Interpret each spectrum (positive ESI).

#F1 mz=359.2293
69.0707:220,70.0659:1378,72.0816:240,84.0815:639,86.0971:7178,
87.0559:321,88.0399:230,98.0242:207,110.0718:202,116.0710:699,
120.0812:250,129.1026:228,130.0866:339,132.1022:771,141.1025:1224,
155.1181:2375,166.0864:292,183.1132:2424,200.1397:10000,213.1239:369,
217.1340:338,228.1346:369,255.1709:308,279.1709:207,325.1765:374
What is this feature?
[M+H]+ of C16H30N4O5; a weak lead is Asn-Leu-Ile, CCC(C)C(NC(=O)C(CC(C)C)NC(=O)C(N)CC(N)=O)C(=O)O or something close to it. Class: Polypeptides. (p = 0.52). Observed at 541 s.
Annotated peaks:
70.0659: C4H8N+
84.0815: C5H10N+
86.0971: C5H12N+
116.0710: C5H10NO2+
132.1022: C6H14NO2+
141.1025: C7H13N2O+
155.1181: C8H15N2O+
183.1132: C9H15N2O2+
200.1397: C9H18N3O2+

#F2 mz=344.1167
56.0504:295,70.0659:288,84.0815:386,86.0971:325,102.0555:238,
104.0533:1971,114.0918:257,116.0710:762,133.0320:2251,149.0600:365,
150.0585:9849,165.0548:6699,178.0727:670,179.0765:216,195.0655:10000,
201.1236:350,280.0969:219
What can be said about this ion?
Candidate ion formulas, none certain: C15H22NO6S+ 0.82. The first would be C15H21NO6S as [M+H]+. Assuming C15H22NO6S+: main product ions: 195.0655 C10H11O4+, 178.0727 C6H12NO5+, 165.0548 C9H9O3+, 150.0585 C5H12NO2S+, 133.0320 C5H9O2S+, 116.0710 C5H10NO2+, 104.0533 C4H10NS+. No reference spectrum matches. Observed at 541 s.

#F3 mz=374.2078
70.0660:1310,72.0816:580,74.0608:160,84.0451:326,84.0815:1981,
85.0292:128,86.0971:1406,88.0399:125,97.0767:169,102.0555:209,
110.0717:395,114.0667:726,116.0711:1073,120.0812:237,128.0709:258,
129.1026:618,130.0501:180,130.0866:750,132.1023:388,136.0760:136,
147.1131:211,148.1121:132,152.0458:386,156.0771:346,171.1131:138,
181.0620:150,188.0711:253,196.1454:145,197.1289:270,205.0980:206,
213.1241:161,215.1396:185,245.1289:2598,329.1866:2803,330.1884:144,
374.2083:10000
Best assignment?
Ion formula probably C20H28N3O4+. (p = 0.57). Observed at 541 s.
Annotated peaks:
70.0660: C4H8N+
72.0816: C4H10N+
74.0608: C3H8NO+
84.0451: C4H6NO+
84.0815: C5H10N+
85.0292: C4H5O2+
86.0971: C5H12N+
88.0399: C3H6NO2+
97.0767: C5H9N2+
102.0555: C4H8NO2+
110.0717: C5H8N3+
114.0667: C4H8N3O+
116.0711: C5H10NO2+
120.0812: C8H10N+
128.0709: C6H10NO2+
129.1026: C6H13N2O+
130.0501: C5H8NO3+
130.0866: C6H12NO2+
132.1023: C6H14NO2+
136.0760: C8H10NO+
147.1131: C6H15N2O2+
148.1121: C10H14N+
152.0458: C6H6N3O2+
156.0771: C6H10N3O2+
171.1131: C8H15N2O2+
181.0620: C8H9N2O3+
188.0711: C11H10NO2+
196.1454: C10H18N3O+
197.1289: C10H17N2O2+
205.0980: C11H13N2O2+
213.1241: C10H17N2O3+
215.1396: C10H19N2O3+
245.1289: C14H17N2O2+
329.1866: C19H25N2O3+ (loss of CH3NO)
374.2083: C20H28N3O4+ (precursor)

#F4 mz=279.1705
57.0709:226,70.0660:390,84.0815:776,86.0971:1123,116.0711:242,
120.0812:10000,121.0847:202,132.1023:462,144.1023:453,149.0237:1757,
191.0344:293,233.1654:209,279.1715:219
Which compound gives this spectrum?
[M+H]+ of C15H22N2O3; a weak lead is H-Leu-Phe-OH, CC(C)CC(N)C(=O)NC(Cc1ccccc1)C(=O)O or something close to it. Class: Carboxylic acids and derivatives. (p = 0.66). Observed at 542 s.
Annotated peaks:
84.0815: C5H10N+
86.0971: C5H12N+
120.0812: C8H10N+
132.1023: C6H14NO2+
144.1023: C7H14NO2+
149.0237: C8H5O3+
279.1715: C15H23N2O3+ (precursor)
Structure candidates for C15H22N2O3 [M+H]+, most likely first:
30% H-Leu-Phe-OH, CC(C)CC(N)C(=O)NC(Cc1ccccc1)C(=O)O
11% Phenylalanylisoleucine, CCC(C)C(NC(=O)C(N)Cc1ccccc1)C(=O)O
8% H-Ile-Phe, CCC(C)C(N)C(=O)NC(Cc1ccccc1)C(=O)O
3% H-Phe-Leu-OH, CC(C)CC(NC(=O)C(N)Cc1ccccc1)C(=O)O
48% not listed

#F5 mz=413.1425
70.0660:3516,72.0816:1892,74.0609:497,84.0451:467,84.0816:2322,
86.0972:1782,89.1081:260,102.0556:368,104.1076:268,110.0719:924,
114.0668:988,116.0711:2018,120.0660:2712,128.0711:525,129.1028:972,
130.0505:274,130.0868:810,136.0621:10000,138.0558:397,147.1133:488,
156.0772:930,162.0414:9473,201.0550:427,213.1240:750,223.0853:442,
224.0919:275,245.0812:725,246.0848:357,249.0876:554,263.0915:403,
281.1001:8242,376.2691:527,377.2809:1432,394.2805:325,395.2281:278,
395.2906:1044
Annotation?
[M+H]+ of C15H20N6O8; best candidate, uncertain: N6-Threonylcarbamoyladenosine, CC(O)C(NC(=O)Nc1ncnc2c1ncn2C1OC(CO)C(O)C1O)C(=O)O. Class: Purine nucleosides. (p = 0.69). Observed at 542 s.
Annotated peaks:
70.0660: C4H8N+
72.0816: C4H10N+
74.0609: C3H8NO+
84.0451: C4H6NO+
84.0816: C5H10N+
86.0972: C5H12N+
110.0719: C5H8N3+
114.0668: C4H8N3O+
116.0711: C5H10NO2+
120.0660: C4H10NO3+
128.0711: C6H10NO2+
129.1028: C6H13N2O+
130.0868: C6H12NO2+
136.0621: C5H6N5+
147.1133: C6H15N2O2+
156.0772: C6H10N3O2+
213.1240: C10H17N2O3+
249.0876: C12H13N2O4+
281.1001: C10H13N6O4+
Structure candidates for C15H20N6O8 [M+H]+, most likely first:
69% N6-Threonylcarbamoyladenosine, CC(O)C(NC(=O)Nc1ncnc2c1ncn2C1OC(CO)C(O)C1O)C(=O)O
31% not listed

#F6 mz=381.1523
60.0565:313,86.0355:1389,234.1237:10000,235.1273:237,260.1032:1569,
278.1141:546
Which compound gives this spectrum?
Formula: undetermined. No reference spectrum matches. Observed at 542 s.

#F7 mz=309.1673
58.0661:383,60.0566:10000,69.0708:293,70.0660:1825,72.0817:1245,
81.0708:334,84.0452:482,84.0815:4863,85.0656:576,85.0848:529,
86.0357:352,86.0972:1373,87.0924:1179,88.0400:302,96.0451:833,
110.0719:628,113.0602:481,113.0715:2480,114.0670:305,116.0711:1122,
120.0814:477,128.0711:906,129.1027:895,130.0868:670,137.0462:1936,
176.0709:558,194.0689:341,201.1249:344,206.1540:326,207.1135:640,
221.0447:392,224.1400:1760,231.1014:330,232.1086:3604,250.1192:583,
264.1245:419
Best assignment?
Small ions: 130.0868 C6H12NO2+, 116.0711 C5H10NO2+, 113.0715 C5H9N2O+, 96.0451 C5H6NO+, 87.0924 C4H11N2+, 86.0972 C5H12N+, 85.0656 C5H9O+, 84.0815 C5H10N+, 72.0817 C4H10N+, 70.0660 C4H8N+. Candidate ion formulas, none certain: C13H21N6O3+ 0.23. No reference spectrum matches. Observed at 543 s.

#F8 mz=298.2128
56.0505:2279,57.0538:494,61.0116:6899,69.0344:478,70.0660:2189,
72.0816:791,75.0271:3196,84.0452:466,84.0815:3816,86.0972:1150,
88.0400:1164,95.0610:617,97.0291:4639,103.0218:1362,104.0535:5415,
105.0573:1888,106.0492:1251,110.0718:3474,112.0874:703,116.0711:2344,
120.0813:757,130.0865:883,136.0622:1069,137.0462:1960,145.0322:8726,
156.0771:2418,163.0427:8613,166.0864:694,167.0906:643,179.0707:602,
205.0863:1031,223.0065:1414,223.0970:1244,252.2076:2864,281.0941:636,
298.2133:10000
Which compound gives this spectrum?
Ion formula C15H28N3O3+; adduct and structure open. This scan alone may not settle the call. Observed at 543 s.

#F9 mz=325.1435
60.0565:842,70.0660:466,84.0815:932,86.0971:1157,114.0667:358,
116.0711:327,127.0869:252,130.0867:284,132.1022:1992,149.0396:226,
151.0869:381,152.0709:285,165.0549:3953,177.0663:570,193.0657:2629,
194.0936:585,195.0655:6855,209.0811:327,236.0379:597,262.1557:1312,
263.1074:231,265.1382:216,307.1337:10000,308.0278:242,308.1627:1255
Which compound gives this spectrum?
Mass differences fit H2O to 307.1337. Small ions: 86.0971 C5H12N+, 84.0815 C5H10N+. Candidate ion formulas, none certain: C12H25N2O6S+ 0.27; C15H22ClN4O2+ 0.20. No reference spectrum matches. Observed at 545 s.

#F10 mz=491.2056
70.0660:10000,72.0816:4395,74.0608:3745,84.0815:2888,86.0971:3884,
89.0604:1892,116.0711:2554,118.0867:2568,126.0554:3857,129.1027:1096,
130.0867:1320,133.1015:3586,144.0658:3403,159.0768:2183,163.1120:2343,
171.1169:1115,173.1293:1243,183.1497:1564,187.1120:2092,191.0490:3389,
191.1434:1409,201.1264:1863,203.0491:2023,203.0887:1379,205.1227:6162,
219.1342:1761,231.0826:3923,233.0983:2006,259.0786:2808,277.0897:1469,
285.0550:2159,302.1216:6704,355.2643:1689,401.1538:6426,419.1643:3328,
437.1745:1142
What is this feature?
Mass differences fit 3 H2O to 437.1745. Small ions: 171.1169 C13H15+, 159.0768 C6H11N2O3+, 144.0658 C6H10NO3+, 133.1015 C10H13+, 118.0867 C5H12NO2+, 116.0711 C5H10NO2+, 89.0604 C4H9O2+, 86.0971 C5H12N+, 84.0815 C5H10N+, 74.0608 C3H8NO+, 72.0816 C4H10N+, 70.0660 C4H8N+. Formula: undetermined. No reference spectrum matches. Observed at 546 s.

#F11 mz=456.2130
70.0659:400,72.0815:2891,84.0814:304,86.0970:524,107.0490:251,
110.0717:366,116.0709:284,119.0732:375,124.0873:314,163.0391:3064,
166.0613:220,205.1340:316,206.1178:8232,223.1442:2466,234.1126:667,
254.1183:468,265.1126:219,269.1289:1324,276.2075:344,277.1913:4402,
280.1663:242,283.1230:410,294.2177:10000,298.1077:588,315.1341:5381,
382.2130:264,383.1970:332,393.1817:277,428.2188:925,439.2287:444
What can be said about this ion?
Ion formula C24H30N3O6+; adduct and structure open. Class: Carboxylic acids and derivatives. (p = 0.96). Observed at 546 s.
Annotated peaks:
70.0659: C4H8N+
72.0815: C4H10N+
86.0970: C5H12N+
163.0391: C9H7O3+
206.1178: C12H16NO2+
223.1442: C12H19N2O2+
234.1126: C13H16NO3+
254.1183: C16H16NO2+
269.1289: C16H17N2O2+
277.1913: C16H25N2O2+
298.1077: C17H16NO4+
315.1341: C17H19N2O4+
428.2188: C23H30N3O5+ (loss of CO)

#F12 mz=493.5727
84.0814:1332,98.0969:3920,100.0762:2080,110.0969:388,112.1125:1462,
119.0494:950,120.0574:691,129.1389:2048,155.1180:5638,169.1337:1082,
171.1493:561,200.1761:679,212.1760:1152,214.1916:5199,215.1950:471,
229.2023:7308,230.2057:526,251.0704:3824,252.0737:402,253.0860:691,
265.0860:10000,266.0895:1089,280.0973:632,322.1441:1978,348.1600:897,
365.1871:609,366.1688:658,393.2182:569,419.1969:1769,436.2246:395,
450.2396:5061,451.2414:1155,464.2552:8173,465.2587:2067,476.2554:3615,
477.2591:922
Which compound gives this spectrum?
Small ions: 129.1389 C7H17N2+, 112.1125 C7H14N+, 100.0762 C5H10NO+, 98.0969 C6H12N+, 84.0814 C5H10N+. Formula: undetermined. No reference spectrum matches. Observed at 546 s.

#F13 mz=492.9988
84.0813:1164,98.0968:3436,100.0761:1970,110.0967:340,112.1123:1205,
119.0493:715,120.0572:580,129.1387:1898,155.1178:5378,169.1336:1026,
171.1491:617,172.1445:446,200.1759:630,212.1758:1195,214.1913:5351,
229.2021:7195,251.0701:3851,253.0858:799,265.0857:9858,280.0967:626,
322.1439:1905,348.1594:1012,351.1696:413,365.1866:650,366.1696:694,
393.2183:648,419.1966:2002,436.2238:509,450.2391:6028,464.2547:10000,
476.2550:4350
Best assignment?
Small ions: 129.1387 C7H17N2+, 112.1123 C7H14N+, 98.0968 C6H12N+, 84.0813 C5H10N+. Formula: undetermined. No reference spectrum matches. Observed at 546 s.

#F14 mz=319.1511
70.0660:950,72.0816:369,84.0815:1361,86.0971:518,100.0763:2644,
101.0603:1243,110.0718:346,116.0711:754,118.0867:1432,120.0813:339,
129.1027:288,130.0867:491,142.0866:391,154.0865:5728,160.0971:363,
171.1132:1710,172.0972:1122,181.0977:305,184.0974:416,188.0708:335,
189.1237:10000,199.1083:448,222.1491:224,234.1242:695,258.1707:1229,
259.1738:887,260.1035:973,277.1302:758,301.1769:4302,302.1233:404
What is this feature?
Ion formula probably C14H19N6O3+. This scan alone may not settle the call. Observed at 547 s.

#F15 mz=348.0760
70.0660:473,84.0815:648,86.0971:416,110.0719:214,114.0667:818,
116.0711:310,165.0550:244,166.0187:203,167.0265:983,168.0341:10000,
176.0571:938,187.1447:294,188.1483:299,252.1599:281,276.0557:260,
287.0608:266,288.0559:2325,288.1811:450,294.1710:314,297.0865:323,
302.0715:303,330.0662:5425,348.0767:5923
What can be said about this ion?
Mass differences fit H2O to 330.0662, C2H4O2 to 288.0559. Small ions: 114.0667 C4H8N3O+, 84.0815 C5H10N+. Candidate ion formulas, none certain: C14H14N5O4S+ 0.12. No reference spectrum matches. Observed at 547 s.

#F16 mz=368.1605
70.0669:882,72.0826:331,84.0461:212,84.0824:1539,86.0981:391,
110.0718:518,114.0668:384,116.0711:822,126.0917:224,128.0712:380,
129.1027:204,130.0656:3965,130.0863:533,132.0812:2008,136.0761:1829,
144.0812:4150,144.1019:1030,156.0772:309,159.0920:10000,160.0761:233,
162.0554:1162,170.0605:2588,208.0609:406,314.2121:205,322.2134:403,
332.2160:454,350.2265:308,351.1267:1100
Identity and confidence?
[M+H]+ of C20H21N3O4; a weak lead is Tryptophyltyrosine, NC(Cc1c[nH]c2ccccc12)C(=O)NC(Cc1ccc(O)cc1)C(=O)O or something close to it. Class: Carboxylic acids and derivatives. (p = 0.69). Observed at 547 s.
Annotated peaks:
110.0718: C5H8N3+
116.0711: C5H10NO2+
130.0656: C9H8N+
130.0863: C6H12NO2+
132.0812: C9H10N+
136.0761: C8H10NO+
144.0812: C10H10N+
144.1019: C7H14NO2+
159.0920: C10H11N2+
162.0554: C9H8NO2+
170.0605: C11H8NO+
208.0609: C10H10NO4+
Structure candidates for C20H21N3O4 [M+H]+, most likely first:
69% Tryptophyltyrosine, NC(Cc1c[nH]c2ccccc12)C(=O)NC(Cc1ccc(O)cc1)C(=O)O
31% not listed

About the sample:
Species: Mus musculus
Acquired on: Q-Exactive
Study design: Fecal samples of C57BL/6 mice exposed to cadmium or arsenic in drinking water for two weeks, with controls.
This injection: time: 2 weeks exposure; medium: drinking water; method: nanoLC Q-Exactive positive DDA; material: feces; strain: C57BL/6
Project: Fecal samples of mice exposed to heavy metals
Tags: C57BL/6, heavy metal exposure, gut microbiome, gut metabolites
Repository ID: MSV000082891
